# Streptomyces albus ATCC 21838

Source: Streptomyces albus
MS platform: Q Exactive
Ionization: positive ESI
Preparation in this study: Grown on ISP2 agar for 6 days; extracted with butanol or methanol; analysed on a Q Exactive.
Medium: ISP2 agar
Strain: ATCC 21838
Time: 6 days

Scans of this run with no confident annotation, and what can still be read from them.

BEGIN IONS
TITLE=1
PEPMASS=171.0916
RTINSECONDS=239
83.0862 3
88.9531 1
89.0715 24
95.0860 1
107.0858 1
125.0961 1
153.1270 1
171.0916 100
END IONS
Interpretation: No formula scored well. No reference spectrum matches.

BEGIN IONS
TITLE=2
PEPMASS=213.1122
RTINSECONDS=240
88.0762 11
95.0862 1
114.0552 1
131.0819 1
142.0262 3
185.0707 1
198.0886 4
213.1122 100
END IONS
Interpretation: Ion formula probably C11H17O4+. The call may need more than this one scan.

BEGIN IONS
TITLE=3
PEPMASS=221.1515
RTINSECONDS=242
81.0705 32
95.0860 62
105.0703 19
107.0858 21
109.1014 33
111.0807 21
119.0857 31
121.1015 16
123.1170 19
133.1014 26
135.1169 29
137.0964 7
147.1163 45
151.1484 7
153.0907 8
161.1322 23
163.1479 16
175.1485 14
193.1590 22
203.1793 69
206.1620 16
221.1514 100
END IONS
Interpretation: Ion C12H22NaO2+, likely [M+Na]+ of C12H22O2; structure open. This ion alone may not settle the call. Estimated probability 0.78.
Fragment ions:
81.0705 = C6H9+
95.0860 = C7H11+
105.0703 = C8H9+
107.0858 = C8H11+
109.1014 = C8H13+
111.0807 = C7H11O+
119.0857 = C9H11+
121.1015 = C9H13+
123.1170 = C9H15+ (loss of C3H7NaO2)
133.1014 = C10H13+ (loss of C2H9NaO2)
135.1169 = C10H15+ (loss of C2H7NaO2)
137.0964 = C9H13O+ (loss of C3H9NaO)
147.1163 = C11H15+ (loss of CH7NaO2)
151.1484 = C11H19+ (loss of CH3NaO2)
161.1322 = C12H17+ (loss of H5NaO2)
163.1479 = C12H19+ (loss of H3NaO2)
221.1514 = precursor

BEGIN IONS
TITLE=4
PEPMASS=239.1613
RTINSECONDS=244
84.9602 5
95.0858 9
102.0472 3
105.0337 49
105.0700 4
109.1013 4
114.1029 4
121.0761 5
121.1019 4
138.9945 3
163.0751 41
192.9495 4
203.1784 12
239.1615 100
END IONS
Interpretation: Ion formula probably C12H24NaO3+. The call may need more than this one scan.

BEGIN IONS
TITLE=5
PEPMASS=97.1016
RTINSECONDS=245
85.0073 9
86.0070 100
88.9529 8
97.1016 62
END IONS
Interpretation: Ion formula probably C7H13+. May be an in-source fragment.

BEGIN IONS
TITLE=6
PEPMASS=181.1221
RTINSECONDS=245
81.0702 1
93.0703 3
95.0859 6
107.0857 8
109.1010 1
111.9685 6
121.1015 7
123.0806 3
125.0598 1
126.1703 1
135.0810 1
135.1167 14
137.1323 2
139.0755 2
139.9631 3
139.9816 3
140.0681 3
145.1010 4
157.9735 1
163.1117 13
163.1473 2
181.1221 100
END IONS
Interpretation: [M+H]+ of C11H16O2, probably Dihydroactinidiolide, CC1(C)CCCC2(C)OC(=O)C=C12. Likely class: Benzofurans. Estimated probability 0.81.
Fragment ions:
81.0702 = C6H9+
93.0703 = C7H9+ (loss of C4H8O2)
95.0859 = C7H11+ (loss of C4H6O2)
107.0857 = C8H11+ (loss of C3H6O2)
109.1010 = C8H13+ (loss of C3H4O2)
121.1015 = C9H13+ (loss of C2H4O2)
123.0806 = C8H11O+ (loss of C3H6O)
125.0598 = C7H9O2+ (loss of C4H8)
135.0810 = C9H11O+ (loss of C2H6O)
135.1167 = C10H15+ (loss of CH2O2)
137.1323 = C10H17+ (loss of CO2)
139.0755 = C8H11O2+ (loss of C3H6)
145.1010 = C11H13+ (loss of 2 H2O)
163.1117 = C11H15O+ (loss of H2O)
181.1221 = precursor
Possible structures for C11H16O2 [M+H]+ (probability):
Dihydroactinidiolide, CC1(C)CCCC2(C)OC(=O)C=C12 0.81
something else 0.19

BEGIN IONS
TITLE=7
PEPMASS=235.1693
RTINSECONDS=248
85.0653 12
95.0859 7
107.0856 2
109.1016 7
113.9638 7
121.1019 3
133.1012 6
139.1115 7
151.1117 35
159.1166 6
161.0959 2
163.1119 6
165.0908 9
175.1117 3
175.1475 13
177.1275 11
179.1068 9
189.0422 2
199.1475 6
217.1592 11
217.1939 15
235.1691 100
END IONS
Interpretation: Ion C15H23O2+, likely [M+H]+ of C15H22O2; structure open. Estimated probability 0.82.
Fragment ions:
85.0653 = C5H9O+
95.0859 = C7H11+
107.0856 = C8H11+
109.1016 = C8H13+
121.1019 = C9H13+
133.1012 = C10H13+
139.1115 = C9H15O+ (loss of C6H8O)
151.1117 = C10H15O+ (loss of C5H8O)
159.1166 = C12H15+ (loss of C3H8O2)
161.0959 = C11H13O+ (loss of C4H10O)
163.1119 = C11H15O+ (loss of C4H8O)
165.0908 = C10H13O2+ (loss of C5H10)
175.1117 = C12H15O+ (loss of C3H8O)
177.1275 = C12H17O+ (loss of C3H6O)
179.1068 = C11H15O2+ (loss of C4H8)
217.1592 = C15H21O+ (loss of H2O)
235.1691 = precursor

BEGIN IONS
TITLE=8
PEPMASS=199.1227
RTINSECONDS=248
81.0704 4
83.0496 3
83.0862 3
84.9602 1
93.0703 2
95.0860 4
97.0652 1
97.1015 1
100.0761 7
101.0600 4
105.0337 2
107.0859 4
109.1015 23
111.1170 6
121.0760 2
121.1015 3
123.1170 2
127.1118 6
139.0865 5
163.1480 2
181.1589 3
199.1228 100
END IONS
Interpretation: Fragments with one fitting formula: 123.1170 C9H15+, 121.1015 C9H13+, 121.0760 C7H9N2+, 109.1015 C8H13+, 107.0859 C8H11+, 97.1015 C7H13+, 95.0860 C7H11+, 93.0703 C7H9+, 83.0862 C6H11+, 81.0704 C6H9+. No formula scored well. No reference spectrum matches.

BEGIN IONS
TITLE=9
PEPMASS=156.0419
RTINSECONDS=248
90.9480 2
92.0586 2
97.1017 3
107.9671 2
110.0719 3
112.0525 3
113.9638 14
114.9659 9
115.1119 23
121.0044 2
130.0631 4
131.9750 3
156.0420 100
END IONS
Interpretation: Mass differences fit CO2 to 112.0525. No formula scored well. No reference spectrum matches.

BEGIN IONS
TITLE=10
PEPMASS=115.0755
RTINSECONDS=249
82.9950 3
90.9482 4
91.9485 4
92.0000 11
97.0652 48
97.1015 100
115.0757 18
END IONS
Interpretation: The ion is C6H11O2+. This scan alone may not settle the call.

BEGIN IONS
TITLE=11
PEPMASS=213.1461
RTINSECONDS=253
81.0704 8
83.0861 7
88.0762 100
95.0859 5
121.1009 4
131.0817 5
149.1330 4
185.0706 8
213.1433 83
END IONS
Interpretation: No formula scored well. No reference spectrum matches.

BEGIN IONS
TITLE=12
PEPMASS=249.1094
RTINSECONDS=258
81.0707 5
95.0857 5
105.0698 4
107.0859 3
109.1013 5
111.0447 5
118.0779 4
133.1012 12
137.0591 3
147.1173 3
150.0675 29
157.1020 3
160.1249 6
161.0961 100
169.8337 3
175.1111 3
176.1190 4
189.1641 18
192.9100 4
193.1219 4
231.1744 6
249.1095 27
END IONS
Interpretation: Ion formula probably C12H18NaO4+. The call may need more than this one scan. Estimated probability 0.80.
Fragment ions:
81.0707 = C6H9+
95.0857 = C7H11+
105.0698 = C8H9+
109.1013 = C8H13+
111.0447 = C6H7O2+
133.1012 = C10H13+
150.0675 = C9H10O2+•
161.0961 = C11H13O+ (loss of CH5NaO3)
249.1095 = precursor

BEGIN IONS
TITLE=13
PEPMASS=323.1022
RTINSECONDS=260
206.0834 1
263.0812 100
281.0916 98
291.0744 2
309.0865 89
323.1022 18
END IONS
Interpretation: Tentatively COC(=O)c1cc2c([nH]c3ccccc32)c(-c2ccc(CO)o2)n1 (C18H14N2O4, [M+H]+). Estimated probability 0.64.
Fragment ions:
263.0812 = C16H11N2O2+ (loss of C2H4O2)
281.0916 = C16H13N2O3+ (loss of C2H2O)
309.0865 = C17H13N2O4+ (loss of CH2)
323.1022 = precursor
Possible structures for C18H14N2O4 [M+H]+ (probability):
COC(=O)c1cc2c([nH]c3ccccc32)c(-c2ccc(CO)o2)n1 0.64
something else 0.36

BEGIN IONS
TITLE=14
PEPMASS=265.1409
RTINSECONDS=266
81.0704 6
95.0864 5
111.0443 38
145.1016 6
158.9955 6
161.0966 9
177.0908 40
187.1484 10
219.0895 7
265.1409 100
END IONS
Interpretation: Fragments with one fitting formula: 111.0443 C6H7O2+, 95.0864 C7H11+, 81.0704 C6H9+. Ranked ion formulas (unconfirmed): C13H22NaO4+, score 0.10. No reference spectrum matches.

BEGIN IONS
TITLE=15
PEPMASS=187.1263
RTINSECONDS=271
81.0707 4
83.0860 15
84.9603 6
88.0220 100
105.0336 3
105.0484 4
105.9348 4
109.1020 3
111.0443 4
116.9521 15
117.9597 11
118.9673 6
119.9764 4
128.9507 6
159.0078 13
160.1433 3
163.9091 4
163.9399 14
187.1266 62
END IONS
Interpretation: Tentatively 3-cyclohexyl-1,1-dimethylthiourea, CN(C)C(=S)NC1CCCCC1 (C9H18N2S, [M+H]+). Estimated probability 0.67.
Fragment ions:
83.0860 = C6H11+
88.0220 = C3H6NS+ (loss of C6H13N)
187.1266 = precursor
Possible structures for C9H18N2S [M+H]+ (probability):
3-cyclohexyl-1,1-dimethylthiourea, CN(C)C(=S)NC1CCCCC1 0.67
something else 0.33

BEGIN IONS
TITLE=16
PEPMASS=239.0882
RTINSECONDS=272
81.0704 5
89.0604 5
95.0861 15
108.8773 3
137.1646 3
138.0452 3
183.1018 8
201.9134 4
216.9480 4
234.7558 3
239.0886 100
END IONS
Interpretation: Tentatively Lactone G (AA-DEG), O=C1CCCCC(=O)OCCOCCO1 (C10H16O5, [M+Na]+). This ion alone may not settle the call. Estimated probability 0.56.
Fragment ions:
81.0704 = C6H9+
89.0604 = C4H9O2+
95.0861 = C7H11+
239.0886 = precursor

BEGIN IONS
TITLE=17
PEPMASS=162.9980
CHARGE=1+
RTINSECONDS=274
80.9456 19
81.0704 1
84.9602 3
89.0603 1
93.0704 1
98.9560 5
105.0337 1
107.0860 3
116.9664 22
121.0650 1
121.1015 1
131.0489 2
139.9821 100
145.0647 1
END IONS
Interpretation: Reads as inorganic or metal-containing ion. Estimated probability 0.80.

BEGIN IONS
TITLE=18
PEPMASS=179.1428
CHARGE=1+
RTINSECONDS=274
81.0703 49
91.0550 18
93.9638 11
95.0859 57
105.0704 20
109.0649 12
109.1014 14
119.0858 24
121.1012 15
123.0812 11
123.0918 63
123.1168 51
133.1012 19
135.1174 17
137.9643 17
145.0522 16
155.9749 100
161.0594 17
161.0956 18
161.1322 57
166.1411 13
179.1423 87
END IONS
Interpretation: The ion is C12H19O+. Estimated probability 0.99.
Fragment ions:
81.0703 = C6H9+ (loss of C6H10O)
91.0550 = C7H7+ (loss of C5H12O)
95.0859 = C7H11+ (loss of C5H8O)
105.0704 = C8H9+ (loss of C4H10O)
109.0649 = C7H9O+ (loss of C5H10)
109.1014 = C8H13+ (loss of C4H6O)
119.0858 = C9H11+ (loss of C3H8O)
121.1012 = C9H13+ (loss of C3H6O)
123.0812 = C8H11O+ (loss of C4H8)
123.1168 = C9H15+ (loss of C3H4O)
133.1012 = C10H13+ (loss of C2H6O)
135.1174 = C10H15+ (loss of C2H4O)
161.1322 = C12H17+ (loss of H2O)
179.1423 = precursor
Possible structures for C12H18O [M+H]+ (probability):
C=C1C2CCC(C2)C1(C)CCC=O 0.08
dodeca-2,4,11-trienal, C=CCCCCCC=CC=CC=O 0.04
something else 0.88

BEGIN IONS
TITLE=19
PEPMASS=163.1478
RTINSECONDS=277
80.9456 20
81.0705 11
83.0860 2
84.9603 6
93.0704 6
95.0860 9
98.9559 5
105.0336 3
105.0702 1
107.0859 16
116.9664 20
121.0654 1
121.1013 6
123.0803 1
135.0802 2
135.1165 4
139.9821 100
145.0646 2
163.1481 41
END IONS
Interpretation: The ion is C12H19+. Some main peaks are unassigned, so the spectrum may be mixed.

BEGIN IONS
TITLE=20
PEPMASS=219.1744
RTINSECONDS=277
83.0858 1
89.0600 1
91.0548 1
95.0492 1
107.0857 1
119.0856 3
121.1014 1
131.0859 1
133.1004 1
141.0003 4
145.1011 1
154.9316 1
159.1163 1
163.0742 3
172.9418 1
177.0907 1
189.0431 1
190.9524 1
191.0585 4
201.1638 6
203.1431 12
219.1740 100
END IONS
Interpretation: Tentatively 3,5-Di-tert-butyl-4-hydroxybenzyl alcohol, CC(C)(C)c1cc(CO)cc(C(C)(C)C)c1O (C15H24O2, [M+H-H2O]+). Estimated probability 0.64.
Fragment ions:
83.0858 = C6H11+
91.0548 = C7H7+
95.0492 = C6H7O+
107.0857 = C8H11+
119.0856 = C9H11+
121.1014 = C9H13+ (loss of C6H10O)
131.0859 = C10H11+ (loss of C5H12O)
145.1011 = C11H13+ (loss of C4H10O)
159.1163 = C12H15+ (loss of C3H8O)
201.1638 = C15H21+ (loss of H2O)
203.1431 = C14H19O+ (loss of CH4)
219.1740 = precursor
Possible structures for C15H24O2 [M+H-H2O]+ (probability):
3,5-Di-tert-butyl-4-hydroxybenzyl alcohol, CC(C)(C)c1cc(CO)cc(C(C)(C)C)c1O 0.64
2,6-di-tert-butyl-4-methoxyphenol, COc1cc(C(C)(C)C)c(O)c(C(C)(C)C)c1 0.06
something else 0.30

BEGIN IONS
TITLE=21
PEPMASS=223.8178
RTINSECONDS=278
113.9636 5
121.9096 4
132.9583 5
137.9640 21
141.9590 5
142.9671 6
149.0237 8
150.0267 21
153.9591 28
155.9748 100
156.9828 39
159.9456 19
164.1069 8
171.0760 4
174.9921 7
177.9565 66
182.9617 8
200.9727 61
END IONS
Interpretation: Reads as inorganic or metal-containing ion. Estimated probability 0.65.

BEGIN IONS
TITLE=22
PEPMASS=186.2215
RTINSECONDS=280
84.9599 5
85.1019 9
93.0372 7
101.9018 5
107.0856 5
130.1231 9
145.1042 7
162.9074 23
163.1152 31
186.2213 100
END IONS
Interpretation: Ion formula probably C12H28N+.
